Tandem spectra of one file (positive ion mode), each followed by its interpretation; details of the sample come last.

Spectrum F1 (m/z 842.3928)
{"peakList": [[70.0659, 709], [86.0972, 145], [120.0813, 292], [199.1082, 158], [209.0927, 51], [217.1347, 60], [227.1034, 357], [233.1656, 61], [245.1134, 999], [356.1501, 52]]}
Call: Small ions: 120.0813 C8H10N+, 86.0972 C5H12N+, 70.0659 C4H8N+. No confident formula. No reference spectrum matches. Retention 9.0 min.

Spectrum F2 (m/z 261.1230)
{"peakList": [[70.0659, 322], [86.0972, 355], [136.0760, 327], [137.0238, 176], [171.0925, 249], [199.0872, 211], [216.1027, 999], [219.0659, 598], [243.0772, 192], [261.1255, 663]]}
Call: Tentatively cyclo(tyrosyl-prolyl), O=C1NC(Cc2ccc(O)cc2)C(=O)N2CCCC12 or a related isomer (C14H16N2O3, [M+H]+). Retention 9.0 min.
Peaks:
  70.0659: C4H8N+
  86.0972: C5H12N+
  136.0760: C8H10NO+
  137.0238: C7H5O3+
  171.0925: C11H11N2+ loss of C3H6O3
  199.0872: C12H11N2O+ loss of C2H6O2
  216.1027: C13H14NO2+ loss of CH3NO
  261.1255: C14H17N2O3+ (precursor)

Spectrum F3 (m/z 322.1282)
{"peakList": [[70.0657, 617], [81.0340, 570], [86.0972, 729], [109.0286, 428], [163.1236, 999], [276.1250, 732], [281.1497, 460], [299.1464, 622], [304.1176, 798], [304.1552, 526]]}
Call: Ion formula C16H20NO6+; adduct and structure open. Retention 9.0 min.
Peaks:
  70.0657: C4H8N+
  81.0340: C5H5O+
  86.0972: C5H12N+
  109.0286: C6H5O2+
  276.1250: C15H18NO4+ loss of CH2O2

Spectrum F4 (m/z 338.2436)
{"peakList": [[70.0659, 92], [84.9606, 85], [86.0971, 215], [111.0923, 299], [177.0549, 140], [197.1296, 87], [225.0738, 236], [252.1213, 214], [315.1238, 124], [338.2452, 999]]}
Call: Best ion formula, uncertain: C18H32N3O3+. This ion alone may not settle the call. Retention 9.0 min.
Peaks:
  70.0659: C4H8N+
  86.0971: C5H12N+
  111.0923: C6H11N2+
  177.0549: C10H9O3+
  197.1296: C10H17N2O2+
  338.2452: C18H32N3O3+ (precursor)

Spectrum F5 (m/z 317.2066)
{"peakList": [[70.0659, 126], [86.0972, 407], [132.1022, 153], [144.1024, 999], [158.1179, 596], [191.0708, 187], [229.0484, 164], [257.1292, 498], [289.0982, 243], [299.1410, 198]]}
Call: Best ion formula, uncertain: C15H29N2O5+. The call may need more than this one scan. Retention 9.0 min.
Peaks:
  70.0659: C4H8N+
  86.0972: C5H12N+
  132.1022: C6H14NO2+
  144.1024: C7H14NO2+
  158.1179: C8H16NO2+

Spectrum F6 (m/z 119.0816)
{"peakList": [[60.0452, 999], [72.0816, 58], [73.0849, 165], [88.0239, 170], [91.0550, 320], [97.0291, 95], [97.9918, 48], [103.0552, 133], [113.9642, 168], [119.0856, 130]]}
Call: Best ion formula, uncertain: C4H11N2O2+. The call may need more than this one scan. Retention 9.1 min.
Peaks:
  60.0452: C2H6NO+ loss of C2H5NO

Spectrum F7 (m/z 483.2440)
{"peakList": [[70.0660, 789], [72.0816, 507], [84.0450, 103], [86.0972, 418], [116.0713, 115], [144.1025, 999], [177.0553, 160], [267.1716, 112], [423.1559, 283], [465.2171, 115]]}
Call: Small ions: 144.1025 C7H14NO2+, 116.0713 C5H10NO2+, 86.0972 C5H12N+, 84.0450 C4H6NO+, 72.0816 C4H10N+, 70.0660 C4H8N+. No confident formula. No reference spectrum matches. Retention 9.1 min.

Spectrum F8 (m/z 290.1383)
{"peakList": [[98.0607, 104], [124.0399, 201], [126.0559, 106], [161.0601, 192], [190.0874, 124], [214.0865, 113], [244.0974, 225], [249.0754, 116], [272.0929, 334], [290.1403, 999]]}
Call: Ion formula C16H20NO4+; adduct and structure open. This scan alone may not settle the call. Retention 9.1 min.
Peaks:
  98.0607: C5H8NO+
  124.0399: C6H6NO2+
  126.0559: C6H8NO2+
  161.0601: C10H9O2+
  190.0874: C11H12NO2+
  214.0865: C13H12NO2+ loss of C3H8O2
  244.0974: C14H14NO3+ loss of C2H6O
  290.1403: C16H20NO4+ (precursor)

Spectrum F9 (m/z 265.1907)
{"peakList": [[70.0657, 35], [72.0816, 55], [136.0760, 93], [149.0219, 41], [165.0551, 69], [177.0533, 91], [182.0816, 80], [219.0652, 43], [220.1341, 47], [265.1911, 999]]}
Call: Best ion formula, uncertain: C15H25N2O2+. Retention 9.1 min.

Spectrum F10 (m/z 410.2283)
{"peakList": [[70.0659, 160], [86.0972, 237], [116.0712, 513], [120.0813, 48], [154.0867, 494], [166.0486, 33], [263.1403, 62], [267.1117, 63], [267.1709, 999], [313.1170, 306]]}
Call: Small ions: 154.0867 C8H12NO2+, 116.0712 C5H10NO2+, 86.0972 C5H12N+, 70.0659 C4H8N+. Tentative formulas, best first: C20H32N3O6+ (70% of fragment height). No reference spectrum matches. Retention 9.1 min.

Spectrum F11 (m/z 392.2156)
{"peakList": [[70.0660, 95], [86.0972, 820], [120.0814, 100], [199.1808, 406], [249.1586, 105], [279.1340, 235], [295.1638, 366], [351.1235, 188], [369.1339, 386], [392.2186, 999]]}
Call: Small ions: 120.0814 C8H10N+, 86.0972 C5H12N+. No confident formula. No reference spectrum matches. Retention 9.1 min.

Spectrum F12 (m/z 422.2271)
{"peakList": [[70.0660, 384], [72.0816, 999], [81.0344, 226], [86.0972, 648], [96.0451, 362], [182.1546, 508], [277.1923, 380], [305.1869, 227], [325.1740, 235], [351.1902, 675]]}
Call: Small ions: 96.0451 C5H6NO+, 86.0972 C5H12N+, 81.0344 C5H5O+, 72.0816 C4H10N+. No confident formula. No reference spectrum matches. Retention 9.1 min.

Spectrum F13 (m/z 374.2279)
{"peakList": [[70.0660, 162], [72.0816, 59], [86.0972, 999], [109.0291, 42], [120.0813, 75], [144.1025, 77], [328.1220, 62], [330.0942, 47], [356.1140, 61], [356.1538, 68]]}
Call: Likely formula C17H31N3O6 ([M+H]+, ion C17H32N3O6+). This scan alone may not settle the call. Retention 9.1 min.
Peaks:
  70.0660: C4H8N+
  72.0816: C4H10N+
  86.0972: C5H12N+
  109.0291: C6H5O2+
  120.0813: C8H10N+
  144.1025: C7H14NO2+

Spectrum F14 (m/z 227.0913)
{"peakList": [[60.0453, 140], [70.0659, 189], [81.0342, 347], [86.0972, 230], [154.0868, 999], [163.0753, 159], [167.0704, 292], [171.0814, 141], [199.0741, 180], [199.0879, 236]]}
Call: Precursor loses C2H4O2 to 167.0704, CH2O2 + H2O to 163.0753, C6H10O4 to 81.0342. Small ions: 154.0868 C8H12NO2+, 81.0342 C5H5O+, 70.0659 C4H8N+. No confident formula. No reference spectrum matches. Retention 9.1 min.

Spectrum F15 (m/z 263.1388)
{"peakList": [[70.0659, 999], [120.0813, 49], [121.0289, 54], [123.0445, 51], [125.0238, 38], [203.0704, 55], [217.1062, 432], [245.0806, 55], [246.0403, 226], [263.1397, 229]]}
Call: Likely formula C14H18N2O3 ([M+H]+, ion C14H19N2O3+). Likely class: Carboxylic acids and derivatives. Retention 9.1 min.
Possible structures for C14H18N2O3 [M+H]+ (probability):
  Prolylyphenylalanine, O=C(O)C(Cc1ccccc1)NC(=O)C1CCCN1, p=0.22
  something else, p=0.78
Peaks:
  70.0659: C4H8N+
  120.0813: C8H10N+
  121.0289: C7H5O2+
  123.0445: C7H7O2+
  203.0704: C12H11O3+ loss of C2H8N2
  263.1397: C14H19N2O3+ (precursor)

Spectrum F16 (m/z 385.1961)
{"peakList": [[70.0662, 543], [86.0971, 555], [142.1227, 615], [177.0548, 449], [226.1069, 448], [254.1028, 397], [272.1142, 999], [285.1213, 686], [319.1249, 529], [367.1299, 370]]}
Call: Small ions: 142.1227 C8H16NO+, 86.0971 C5H12N+. Tentative formulas, best first: C18H29N2O7+ (58% of fragment height). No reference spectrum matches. Retention 9.1 min.

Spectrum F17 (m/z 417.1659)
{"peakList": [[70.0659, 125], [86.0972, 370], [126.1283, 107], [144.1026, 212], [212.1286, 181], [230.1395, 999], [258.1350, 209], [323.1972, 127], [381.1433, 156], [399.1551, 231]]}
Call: Tentative formulas, best first: C21H25N2O7+ (66% of fragment height). The first would be C21H24N2O7 as [M+H]+. If C21H25N2O7+: main product ions: 258.1350 C12H20NO5+, 230.1395 C11H20NO4+, 212.1286 C11H18NO3+, 144.1026 C7H14NO2+, 126.1283 C8H16N+, 86.0972 C5H12N+, 70.0659 C4H8N+. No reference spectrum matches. Retention 9.1 min.

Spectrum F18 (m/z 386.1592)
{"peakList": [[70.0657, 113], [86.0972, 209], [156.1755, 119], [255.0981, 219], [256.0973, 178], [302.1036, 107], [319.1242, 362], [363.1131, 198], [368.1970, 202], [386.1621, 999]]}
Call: Small ions: 156.1755 C10H22N+, 86.0972 C5H12N+, 70.0657 C4H8N+. No confident formula. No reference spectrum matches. Retention 9.1 min.

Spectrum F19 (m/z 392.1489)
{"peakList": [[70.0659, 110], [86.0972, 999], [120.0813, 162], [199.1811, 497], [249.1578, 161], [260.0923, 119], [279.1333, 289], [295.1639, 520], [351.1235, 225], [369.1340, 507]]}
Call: Small ions: 120.0813 C8H10N+, 86.0972 C5H12N+, 70.0659 C4H8N+. No confident formula. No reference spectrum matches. Retention 9.1 min.

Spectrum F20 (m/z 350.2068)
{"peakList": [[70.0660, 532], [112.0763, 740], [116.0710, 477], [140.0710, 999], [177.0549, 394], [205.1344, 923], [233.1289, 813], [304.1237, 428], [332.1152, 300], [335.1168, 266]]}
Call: Best ion formula, uncertain: C18H28N3O4+. This ion alone may not settle the call. Retention 9.1 min.
Peaks:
  70.0660: C4H8N+
  112.0763: C6H10NO+
  116.0710: C5H10NO2+
  140.0710: C7H10NO2+
  177.0549: C10H9O3+
  205.1344: C12H17N2O+
  233.1289: C13H17N2O2+

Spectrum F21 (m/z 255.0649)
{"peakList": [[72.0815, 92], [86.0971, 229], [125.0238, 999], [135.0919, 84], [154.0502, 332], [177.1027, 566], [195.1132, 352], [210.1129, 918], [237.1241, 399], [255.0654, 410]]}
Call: Likely calcium adduct ion: CaC6H18N3O3Cl+. Retention 9.1 min.

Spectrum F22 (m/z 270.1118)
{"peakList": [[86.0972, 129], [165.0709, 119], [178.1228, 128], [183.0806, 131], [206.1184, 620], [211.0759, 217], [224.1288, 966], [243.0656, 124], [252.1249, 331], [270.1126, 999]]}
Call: Likely calcium adduct ion: CaC10H20N3O3+. Retention 9.1 min.

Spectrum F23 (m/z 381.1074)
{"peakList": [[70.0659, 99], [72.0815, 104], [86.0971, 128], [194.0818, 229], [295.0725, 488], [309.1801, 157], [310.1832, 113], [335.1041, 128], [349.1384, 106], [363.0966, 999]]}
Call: Precursor loses CH2O2 to 335.1041. Small ions: 86.0971 C5H12N+, 72.0815 C4H10N+, 70.0659 C4H8N+. No confident formula. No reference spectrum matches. Retention 9.1 min.

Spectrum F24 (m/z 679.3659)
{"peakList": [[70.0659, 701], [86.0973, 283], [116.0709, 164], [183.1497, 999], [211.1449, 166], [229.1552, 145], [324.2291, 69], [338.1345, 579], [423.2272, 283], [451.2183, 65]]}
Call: Small ions: 116.0709 C5H10NO2+, 86.0973 C5H12N+, 70.0659 C4H8N+. No confident formula. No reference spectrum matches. Retention 9.1 min.

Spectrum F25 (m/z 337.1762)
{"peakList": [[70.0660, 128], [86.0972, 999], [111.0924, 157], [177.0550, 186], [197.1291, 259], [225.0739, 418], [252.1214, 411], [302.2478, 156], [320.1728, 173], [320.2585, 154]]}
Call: Best ion formula, uncertain: C17H25N2O5+. This scan alone may not settle the call. Retention 9.1 min.
Peaks:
  70.0660: C4H8N+
  86.0972: C5H12N+
  111.0924: C6H11N2+
  177.0550: C10H9O3+
  197.1291: C10H17N2O2+

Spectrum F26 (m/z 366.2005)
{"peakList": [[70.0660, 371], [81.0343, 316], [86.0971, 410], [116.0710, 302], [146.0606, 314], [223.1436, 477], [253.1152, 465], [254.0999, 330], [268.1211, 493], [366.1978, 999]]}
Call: Small ions: 116.0710 C5H10NO2+, 86.0971 C5H12N+, 81.0343 C5H5O+. No confident formula. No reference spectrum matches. Retention 9.1 min.

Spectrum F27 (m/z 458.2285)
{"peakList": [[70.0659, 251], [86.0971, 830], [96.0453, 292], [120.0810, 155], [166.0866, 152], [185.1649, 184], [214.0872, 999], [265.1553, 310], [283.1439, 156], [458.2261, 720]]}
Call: Tentative formulas, best first: C24H32N3O6+ (87% of fragment height). The first would be C24H31N3O6 as [M+H]+. If C24H32N3O6+: assigned ions: 265.1553 C14H21N2O3+, 214.0872 C13H12NO2+, 185.1649 C10H21N2O+, 166.0866 C9H12NO2+, 120.0810 C8H10N+, 96.0453 C5H6NO+, 86.0971 C5H12N+, 70.0659 C4H8N+. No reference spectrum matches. Retention 9.1 min.

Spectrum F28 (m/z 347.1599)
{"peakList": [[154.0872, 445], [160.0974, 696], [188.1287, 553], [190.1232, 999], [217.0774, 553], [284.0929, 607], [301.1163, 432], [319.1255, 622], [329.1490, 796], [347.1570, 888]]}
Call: Likely formula C18H22N2O5 ([M+H]+, ion C18H23N2O5+). Retention 9.1 min.
Peaks:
  154.0872: C8H12NO2+
  160.0974: C7H14NO3+
  188.1287: C9H18NO3+
  190.1232: C12H16NO+
  217.0774: C15H9N2+
  284.0929: C16H14NO4+ loss of C2H9NO

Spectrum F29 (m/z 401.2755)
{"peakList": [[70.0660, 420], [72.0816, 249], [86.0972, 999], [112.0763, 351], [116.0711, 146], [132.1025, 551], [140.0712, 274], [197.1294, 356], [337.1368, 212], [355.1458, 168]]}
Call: Small ions: 140.0712 C7H10NO2+, 132.1025 C6H14NO2+, 116.0711 C5H10NO2+, 112.0763 C6H10NO+, 86.0972 C5H12N+. No confident formula. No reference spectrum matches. Retention 9.1 min.

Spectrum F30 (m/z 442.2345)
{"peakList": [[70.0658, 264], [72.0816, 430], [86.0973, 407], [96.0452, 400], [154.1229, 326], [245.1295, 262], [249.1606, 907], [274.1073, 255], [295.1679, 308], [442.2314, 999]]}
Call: Small ions: 154.1229 C9H16NO+, 96.0452 C5H6NO+, 72.0816 C4H10N+, 70.0658 C4H8N+. No confident formula. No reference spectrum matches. Retention 9.1 min.

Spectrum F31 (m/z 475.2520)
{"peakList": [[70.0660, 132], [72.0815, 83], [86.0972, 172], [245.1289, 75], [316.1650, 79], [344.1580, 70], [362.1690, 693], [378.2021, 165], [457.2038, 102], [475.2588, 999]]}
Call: Small ions: 86.0972 C5H12N+, 72.0815 C4H10N+. No confident formula. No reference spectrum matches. Retention 9.1 min.

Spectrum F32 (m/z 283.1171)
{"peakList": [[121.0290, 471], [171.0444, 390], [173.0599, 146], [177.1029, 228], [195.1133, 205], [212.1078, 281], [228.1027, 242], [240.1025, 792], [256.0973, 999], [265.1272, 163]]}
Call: No confident formula. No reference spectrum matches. Retention 9.1 min.

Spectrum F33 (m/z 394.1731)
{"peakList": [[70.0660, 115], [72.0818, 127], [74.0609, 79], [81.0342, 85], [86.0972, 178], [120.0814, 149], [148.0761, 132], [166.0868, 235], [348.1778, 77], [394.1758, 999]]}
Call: Best ion formula, uncertain: C20H25N3NaO4+. The call may need more than this one scan. Retention 9.1 min.
Peaks:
  70.0660: C4H8N+
  72.0818: C4H10N+
  74.0609: C3H8NO+
  81.0342: C5H5O+
  86.0972: C5H12N+
  120.0814: C8H10N+
  148.0761: C9H10NO+
  166.0868: C9H12NO2+
  394.1758: C20H25N3NaO4+ (precursor)

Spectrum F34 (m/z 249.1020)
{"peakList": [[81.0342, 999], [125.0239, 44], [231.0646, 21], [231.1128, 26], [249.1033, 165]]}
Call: Best ion formula, uncertain: C16H13N2O+. Retention 9.1 min.
Peaks:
  81.0342: C5H5O+
  249.1033: C16H13N2O+ (precursor)

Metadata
Source given for the study: cereal vinegar sediment (food)
MS platform: Q Exactive HF-X
Method: positive mode, HSS T3, Q Exactive HF-X
Material: cereal vinegar sediment
Extract: 80% methanol
Study: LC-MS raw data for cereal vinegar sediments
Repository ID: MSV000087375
